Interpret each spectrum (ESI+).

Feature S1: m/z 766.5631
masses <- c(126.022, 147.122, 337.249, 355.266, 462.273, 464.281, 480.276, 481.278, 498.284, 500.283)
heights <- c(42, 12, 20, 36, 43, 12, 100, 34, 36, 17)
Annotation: Unknown. Eluted at 10.1 min.

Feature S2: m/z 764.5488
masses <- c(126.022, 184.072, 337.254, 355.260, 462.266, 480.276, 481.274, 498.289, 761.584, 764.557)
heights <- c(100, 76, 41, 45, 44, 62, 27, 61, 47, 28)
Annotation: Unassigned. Eluted at 10.6 min.

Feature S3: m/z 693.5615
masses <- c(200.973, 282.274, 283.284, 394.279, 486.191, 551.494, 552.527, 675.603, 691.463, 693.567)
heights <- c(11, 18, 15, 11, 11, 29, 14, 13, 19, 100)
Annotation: Not annotated. Eluted at 10.8 min.

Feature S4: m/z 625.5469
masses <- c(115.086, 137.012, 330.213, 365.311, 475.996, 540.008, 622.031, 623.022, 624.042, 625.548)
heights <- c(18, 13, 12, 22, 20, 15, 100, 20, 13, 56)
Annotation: Unassigned. Eluted at 10.9 min.

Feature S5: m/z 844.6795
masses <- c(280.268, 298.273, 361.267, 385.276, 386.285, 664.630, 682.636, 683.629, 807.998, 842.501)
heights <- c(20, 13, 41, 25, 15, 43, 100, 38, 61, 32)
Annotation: Tentatively the lipid HexCer 42:1;O4 (C48H93NO10, [M+H]+). This scan alone may not settle the call. (p = 0.69). Eluted at 11.1 min.
Assigned peaks: 298.273 C18H36NO2+; 386.285 C28H36N+; 682.636 C42H84NO5+ (loss of C6H10O5); 683.629 C46H83O3+ (loss of C2H11NO7)

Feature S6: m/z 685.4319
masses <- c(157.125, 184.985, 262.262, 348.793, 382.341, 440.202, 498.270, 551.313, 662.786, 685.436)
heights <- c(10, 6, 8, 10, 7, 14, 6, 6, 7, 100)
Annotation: Ion formula C42H63NaO4P+; adduct and structure open. Another ion of the same compound would help confirm this. Eluted at 11.5 min.

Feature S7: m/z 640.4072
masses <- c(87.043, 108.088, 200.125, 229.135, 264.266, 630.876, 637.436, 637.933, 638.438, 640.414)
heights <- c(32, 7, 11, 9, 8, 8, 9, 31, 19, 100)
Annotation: Not annotated. Eluted at 11.5 min.

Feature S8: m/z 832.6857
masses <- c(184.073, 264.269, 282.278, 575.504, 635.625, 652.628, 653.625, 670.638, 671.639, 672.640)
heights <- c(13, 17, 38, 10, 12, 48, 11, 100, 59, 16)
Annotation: Ion C47H94NO10+, likely [M+H]+ of C47H93NO10; structure open. (p = 0.92). Eluted at 11.7 min.
Assigned peaks: 264.269 C18H34N+; 282.278 C18H36NO+; 653.625 C45H81O2+ (loss of C2H13NO8); 670.638 C41H84NO5+ (loss of C6H10O5)

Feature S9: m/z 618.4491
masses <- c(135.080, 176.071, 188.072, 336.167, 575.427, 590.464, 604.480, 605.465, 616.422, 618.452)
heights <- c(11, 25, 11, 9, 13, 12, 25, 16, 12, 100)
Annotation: Best ion formula, uncertain: C33H65NO7P+. Another ion of the same compound would help confirm this. Eluted at 11.9 min.

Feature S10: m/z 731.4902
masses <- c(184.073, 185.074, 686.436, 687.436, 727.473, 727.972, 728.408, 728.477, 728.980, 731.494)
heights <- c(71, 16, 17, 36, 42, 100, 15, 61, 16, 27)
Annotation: Mass differences fit C2H7N to 686.436. Eluted at 12.2 min.

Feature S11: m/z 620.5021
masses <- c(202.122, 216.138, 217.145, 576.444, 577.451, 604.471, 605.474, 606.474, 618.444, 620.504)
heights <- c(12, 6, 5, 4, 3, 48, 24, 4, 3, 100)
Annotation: Tentative formulas, best first: C41H66NO3+ (60% of fragment height). Eluted at 12.4 min.

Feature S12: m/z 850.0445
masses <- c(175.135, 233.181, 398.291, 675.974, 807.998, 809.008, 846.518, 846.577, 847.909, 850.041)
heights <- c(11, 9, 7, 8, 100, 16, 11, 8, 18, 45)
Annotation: Mass differences fit C3H6 to 807.998. Eluted at 12.6 min.

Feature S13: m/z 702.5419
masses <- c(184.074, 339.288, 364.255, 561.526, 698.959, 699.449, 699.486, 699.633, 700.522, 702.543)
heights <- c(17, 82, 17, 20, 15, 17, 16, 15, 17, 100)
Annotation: Best ion formula, uncertain: C39H77NO7P+. (p = 0.81). Eluted at 12.7 min.
Assigned peaks: 339.288 C21H39O3+; 561.526 C37H69O3+ (loss of C2H8NO4P); 702.543 precursor

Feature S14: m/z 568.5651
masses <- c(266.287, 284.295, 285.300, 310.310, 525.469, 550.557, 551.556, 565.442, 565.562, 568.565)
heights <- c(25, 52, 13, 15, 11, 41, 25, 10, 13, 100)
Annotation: Likely the lipid Cer 36:0;O2 (C36H73NO3, [M+H]+). Eluted at 12.9 min.

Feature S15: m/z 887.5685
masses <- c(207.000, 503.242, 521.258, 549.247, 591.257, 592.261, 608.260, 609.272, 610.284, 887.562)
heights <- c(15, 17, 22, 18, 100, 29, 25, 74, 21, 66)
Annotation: Best ion formula, uncertain: C55H75N4O6+. Likely class: Tetrapyrroles and derivatives. (p = 0.64). Eluted at 13.1 min.
Candidates for C55H74N4O6 [M+H]+, with the chance of each: 0.20 Bacteriochlorophyll B, CC=C1c2cc3[nH]c4c(c3C)C(=O)C(C(=O)OC)c4c3nc(cc4[nH]c(cc(n2)C1C)c(C(C)=O)c4C)C(C)C3CCC(=O)OCC=C(C)CCCC(C)CCCC(C)CCCC(C)C; 0.05 C=Cc1c2[nH]c(c1C)C=C1NC(=C3c4[nH]c(c(C)c4C(=O)C3C(=O)OC)C=c3[nH]c(c(C=O)c3CC)=C2)C(CCC(=O)OCC=C(C)CCCC(C)CCCC(C)CCCC(C)C)C1C; 0.03 C=Cc1c(=CO)c2cc3nc(c4c5nc(cc6[nH]c(cc1[nH]2)c(C)c6CC)=C(C)C5=C(O)C4C(=O)OC)C(CCC(=O)OCC=C(C)CCCC(C)CCCC(C)CCCC(C)C)C3C; 0.72 other
Assigned peaks: 521.258 C32H33N4O3+; 549.247 C33H33N4O4+; 591.257 C35H35N4O5+; 609.272 C35H37N4O6+; 887.562 precursor

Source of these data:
Instrument: maXis
Sample: run type: blank
Title: CalTech murine model autism study
